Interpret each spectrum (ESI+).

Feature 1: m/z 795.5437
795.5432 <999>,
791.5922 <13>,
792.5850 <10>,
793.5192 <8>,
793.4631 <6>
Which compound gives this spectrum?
Ion formula probably C39H80NaO14+. Another ion of the same compound would help confirm this. Eluted at 288 s.

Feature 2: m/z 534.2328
149.0579 <999> C9H9O2+,
531.3523 <419>,
193.0836 <274> C11H13O3+,
307.1234 <220>,
531.2859 <181>,
337.0961 <159>,
532.3231 <134>,
227.1243 <122> C12H19O4+,
147.1144 <109>,
150.0581 <104>,
460.1783 <100>,
532.3618 <100>,
321.2407 <88>,
336.1872 <86>,
417.1480 <84> C22H25O8+,
194.0866 <79>,
362.1641 <75>,
427.3109 <75>,
249.1384 <72>,
480.3876 <72>,
249.0234 <68> C8H9O9+,
351.1501 <63>
Which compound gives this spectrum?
Composition C27H36NO10+; not identified further. Class: Benzene and substituted derivatives. This scan alone may not settle the call. Eluted at 263 s.

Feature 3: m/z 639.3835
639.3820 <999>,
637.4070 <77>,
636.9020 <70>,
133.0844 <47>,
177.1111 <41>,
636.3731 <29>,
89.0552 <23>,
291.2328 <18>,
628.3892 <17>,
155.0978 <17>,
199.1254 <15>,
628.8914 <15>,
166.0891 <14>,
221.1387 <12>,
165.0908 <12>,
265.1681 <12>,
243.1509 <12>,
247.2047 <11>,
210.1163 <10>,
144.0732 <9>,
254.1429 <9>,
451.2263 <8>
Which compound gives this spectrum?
No annotation. Eluted at 279 s.

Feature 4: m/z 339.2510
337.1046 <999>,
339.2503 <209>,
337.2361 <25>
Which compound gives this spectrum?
Ion formula probably C18H36NaO4+. Much of the strong signal is not assigned to this ion. Eluted at 255 s.

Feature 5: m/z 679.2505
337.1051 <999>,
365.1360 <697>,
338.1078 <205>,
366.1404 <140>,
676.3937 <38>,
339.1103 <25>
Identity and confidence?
Ion formula probably C38H40NaO10+. Another ion of the same compound would help confirm this. Eluted at 270 s.

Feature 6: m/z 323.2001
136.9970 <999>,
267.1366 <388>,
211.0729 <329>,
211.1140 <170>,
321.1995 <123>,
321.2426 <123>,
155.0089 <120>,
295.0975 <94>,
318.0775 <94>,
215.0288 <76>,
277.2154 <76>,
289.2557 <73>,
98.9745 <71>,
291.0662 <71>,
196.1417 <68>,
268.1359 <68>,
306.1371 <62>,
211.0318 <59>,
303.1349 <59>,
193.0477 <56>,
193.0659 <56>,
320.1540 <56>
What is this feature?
Ion formula probably C15H32O5P+. This scan alone may not settle the call. Much of the strong signal is not assigned to this ion. Eluted at 264 s.

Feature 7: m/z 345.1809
345.1806 <999> precursor,
163.0746 <138> C10H11O2+,
289.1205 <67>,
164.0805 <38>,
263.1577 <25>,
195.1047 <21>,
290.1183 <21>,
105.0286 <20> C2H5N2O3+,
186.1158 <17>,
203.1419 <16> C14H19O+,
318.1776 <16>,
174.1471 <15> C9H20NO2+,
318.2127 <15>,
189.1114 <14> C9H17O4+,
277.1862 <14>,
335.6708 <14>,
343.1820 <14>,
149.0613 <13>,
215.0385 <13>,
269.1067 <13>,
237.2299 <13>,
269.1719 <13>
What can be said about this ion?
Ion C19H25N2O4+, likely [M+H]+ of C19H24N2O4; structure open. This scan alone may not settle the call. Eluted at 264 s.

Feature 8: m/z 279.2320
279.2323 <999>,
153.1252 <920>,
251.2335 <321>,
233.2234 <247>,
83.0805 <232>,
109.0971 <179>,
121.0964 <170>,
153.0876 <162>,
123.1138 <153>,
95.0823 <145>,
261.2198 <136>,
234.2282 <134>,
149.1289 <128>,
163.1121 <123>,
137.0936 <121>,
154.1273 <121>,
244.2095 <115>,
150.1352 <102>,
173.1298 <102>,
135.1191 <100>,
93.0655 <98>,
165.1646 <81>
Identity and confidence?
Ion formula probably C18H31O2+. Eluted at 285 s.

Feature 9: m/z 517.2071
149.0578 <999> C9H9O2+,
193.0849 <302> C11H13O3+,
150.0624 <114>,
307.1181 <113> C16H19O6+,
351.1436 <70> C18H23O7+,
515.3004 <67>,
194.0849 <51>,
515.3678 <41>,
105.0284 <37>,
405.1770 <23>,
173.0130 <23>,
503.3368 <22>,
289.1995 <22>,
192.1352 <21>,
451.2619 <21>,
337.0907 <20>
Which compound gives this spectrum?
Ion formula probably C27H33O10+. Eluted at 262 s.
Possible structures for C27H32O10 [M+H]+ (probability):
- O=C(CCCC(=O)OCCOCCOC(=O)c1ccccc1)OCCOCCOC(=O)c1ccccc1 (in silico) (0.17)
- something else (0.83)

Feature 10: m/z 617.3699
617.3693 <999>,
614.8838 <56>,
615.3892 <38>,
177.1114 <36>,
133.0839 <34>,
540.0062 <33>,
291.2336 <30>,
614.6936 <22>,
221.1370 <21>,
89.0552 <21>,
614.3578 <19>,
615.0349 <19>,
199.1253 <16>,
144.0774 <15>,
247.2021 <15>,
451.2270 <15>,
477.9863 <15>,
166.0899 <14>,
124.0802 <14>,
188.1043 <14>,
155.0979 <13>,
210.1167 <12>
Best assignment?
Ion formula probably C28H57O14+. This scan alone may not settle the call. Eluted at 280 s.

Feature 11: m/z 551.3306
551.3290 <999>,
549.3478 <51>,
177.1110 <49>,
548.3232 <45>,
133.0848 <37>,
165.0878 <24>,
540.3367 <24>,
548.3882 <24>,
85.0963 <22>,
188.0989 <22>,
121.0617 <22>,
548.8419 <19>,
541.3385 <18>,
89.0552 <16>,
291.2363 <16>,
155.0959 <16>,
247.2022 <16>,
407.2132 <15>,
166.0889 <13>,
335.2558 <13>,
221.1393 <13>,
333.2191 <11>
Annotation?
Not annotated. Eluted at 281 s.

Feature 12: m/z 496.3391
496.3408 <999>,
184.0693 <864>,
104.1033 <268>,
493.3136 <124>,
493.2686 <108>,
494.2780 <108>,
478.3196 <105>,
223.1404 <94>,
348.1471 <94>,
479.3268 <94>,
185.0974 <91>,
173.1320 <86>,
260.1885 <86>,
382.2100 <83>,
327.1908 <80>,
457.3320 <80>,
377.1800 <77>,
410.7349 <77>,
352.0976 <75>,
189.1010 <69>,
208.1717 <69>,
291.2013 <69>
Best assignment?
Composition C24H51NO7P+; not identified further. Eluted at 263 s.

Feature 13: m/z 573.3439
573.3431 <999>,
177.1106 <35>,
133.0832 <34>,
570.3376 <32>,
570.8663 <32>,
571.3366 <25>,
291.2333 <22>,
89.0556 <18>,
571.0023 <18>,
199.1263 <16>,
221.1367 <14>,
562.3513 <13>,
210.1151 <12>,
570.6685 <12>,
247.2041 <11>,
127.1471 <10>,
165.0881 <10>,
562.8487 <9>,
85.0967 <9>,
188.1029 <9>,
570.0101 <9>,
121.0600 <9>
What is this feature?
Small ions: 127.1471 C9H19+. Eluted at 280 s.

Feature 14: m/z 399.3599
296.2954 <999> C19H38NO+,
297.3006 <147>,
381.2893 <113>,
229.1517 <87> C11H21N2O3+,
298.1694 <79>,
371.0813 <79>,
397.3119 <79>,
293.1759 <67>,
252.0833 <65>,
154.0482 <61>,
381.2471 <59>,
129.0548 <57> C6H9O3+,
185.1352 <57>,
318.9775 <57>,
326.9946 <54>,
383.2773 <54>,
397.4205 <54>,
352.3237 <52>,
155.0310 <48>,
184.1297 <48>,
285.9615 <48>,
327.1835 <48>
Which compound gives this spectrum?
Ion formula probably C23H47N2O3+. Eluted at 266 s.
Possible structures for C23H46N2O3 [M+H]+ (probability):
- pendecamaine, CCCCCCCCCCCCCCCC(=O)NCCC[N+](C)(C)CC(=O)[O-] (0.47)
- something else (0.53)

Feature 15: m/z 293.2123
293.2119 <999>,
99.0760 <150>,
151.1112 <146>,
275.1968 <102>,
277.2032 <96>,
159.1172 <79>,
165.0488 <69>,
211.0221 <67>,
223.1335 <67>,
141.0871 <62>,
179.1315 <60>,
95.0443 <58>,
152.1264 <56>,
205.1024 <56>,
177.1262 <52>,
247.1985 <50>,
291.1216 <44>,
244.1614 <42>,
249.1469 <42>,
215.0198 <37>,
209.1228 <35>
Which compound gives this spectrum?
Composition C18H29O3+; not identified further. This scan alone may not settle the call. Eluted at 257 s.

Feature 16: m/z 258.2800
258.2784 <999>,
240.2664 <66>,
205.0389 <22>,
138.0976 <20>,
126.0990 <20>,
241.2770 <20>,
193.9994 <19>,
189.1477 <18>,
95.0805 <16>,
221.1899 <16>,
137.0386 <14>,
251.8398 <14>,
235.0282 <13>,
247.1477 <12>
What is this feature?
Ion formula probably C16H36NO+. This scan alone may not settle the call. Eluted at 268 s.

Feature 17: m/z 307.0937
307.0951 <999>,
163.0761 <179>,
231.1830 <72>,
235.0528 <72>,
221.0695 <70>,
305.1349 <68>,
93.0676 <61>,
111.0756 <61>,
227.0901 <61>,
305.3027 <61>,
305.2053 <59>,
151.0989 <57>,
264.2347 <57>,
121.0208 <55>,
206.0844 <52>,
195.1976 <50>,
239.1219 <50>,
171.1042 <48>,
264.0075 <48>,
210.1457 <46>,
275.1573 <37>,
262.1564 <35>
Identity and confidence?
Ion formula probably C17H16NaO4+. This scan alone may not settle the call. Eluted at 265 s.

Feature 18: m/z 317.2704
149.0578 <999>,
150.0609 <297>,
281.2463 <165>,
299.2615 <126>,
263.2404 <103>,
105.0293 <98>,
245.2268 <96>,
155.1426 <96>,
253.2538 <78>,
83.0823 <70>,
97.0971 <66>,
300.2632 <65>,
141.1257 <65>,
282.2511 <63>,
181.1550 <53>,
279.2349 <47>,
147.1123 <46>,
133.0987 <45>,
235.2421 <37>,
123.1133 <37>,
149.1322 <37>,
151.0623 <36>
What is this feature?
Ion C18H37O4+, likely [M+H]+ of C18H36O4; structure open. Much of the strong signal is not assigned to this ion. Eluted at 255 s.

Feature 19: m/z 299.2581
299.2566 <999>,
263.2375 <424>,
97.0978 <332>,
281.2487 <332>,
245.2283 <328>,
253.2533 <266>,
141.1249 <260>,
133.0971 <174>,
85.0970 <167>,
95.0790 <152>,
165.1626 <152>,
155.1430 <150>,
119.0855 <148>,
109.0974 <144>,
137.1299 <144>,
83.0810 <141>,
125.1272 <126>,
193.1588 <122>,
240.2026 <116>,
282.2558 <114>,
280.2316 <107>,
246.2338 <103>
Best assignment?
Composition C18H35O3+; not identified further. Eluted at 256 s.

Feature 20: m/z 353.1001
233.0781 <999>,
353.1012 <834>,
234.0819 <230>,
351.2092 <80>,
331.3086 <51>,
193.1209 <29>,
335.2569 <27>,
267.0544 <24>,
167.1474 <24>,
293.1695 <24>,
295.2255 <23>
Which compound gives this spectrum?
Ion C18H18NaO6+, likely [M+Na]+ of C18H18O6; structure open. This scan alone may not settle the call. Eluted at 256 s.
Possible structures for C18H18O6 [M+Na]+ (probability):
- 4-(2-hydroxybenzoyl)oxybutyl 2-hydroxybenzoate, O=C(OCCCCOC(=O)c1ccccc1O)c1ccccc1O (in silico) (0.14)
- 3-(2-hydroxybenzoyl)oxybutyl 2-hydroxybenzoate, CC(CCOC(=O)c1ccccc1O)OC(=O)c1ccccc1O (0.05)
- something else (0.81)

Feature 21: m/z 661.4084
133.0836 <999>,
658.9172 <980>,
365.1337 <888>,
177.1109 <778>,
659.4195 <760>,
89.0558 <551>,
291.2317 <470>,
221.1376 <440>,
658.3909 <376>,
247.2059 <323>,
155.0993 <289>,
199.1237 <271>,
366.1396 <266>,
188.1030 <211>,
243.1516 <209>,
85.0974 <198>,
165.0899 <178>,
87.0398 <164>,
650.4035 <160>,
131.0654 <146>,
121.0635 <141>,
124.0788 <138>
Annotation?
No annotation. Eluted at 277 s.

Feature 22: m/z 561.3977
561.3978 <999> precursor,
133.0836 <22> C6H13O3+,
89.0531 <12>,
559.3369 <12>,
177.1100 <11> C8H17O4+,
319.2266 <6>
Identity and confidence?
[M+Na]+ of C28H58O9; probably Octaethylene glycol monododecyl ether, CCCCCCCCCCCCOCCOCCOCCOCCOCCOCCOCCOCCO or a near isomer. Eluted at 284 s.
Possible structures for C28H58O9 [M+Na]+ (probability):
- Octaethylene glycol monododecyl ether, CCCCCCCCCCCCOCCOCCOCCOCCOCCOCCOCCOCCO (0.79)
- something else (0.21)

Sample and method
Species: Homo sapiens
Mass spectrometer: maXis
Sample metadata: clinical group: healthy; material: skin
Project: DrugMetabolism
Tags: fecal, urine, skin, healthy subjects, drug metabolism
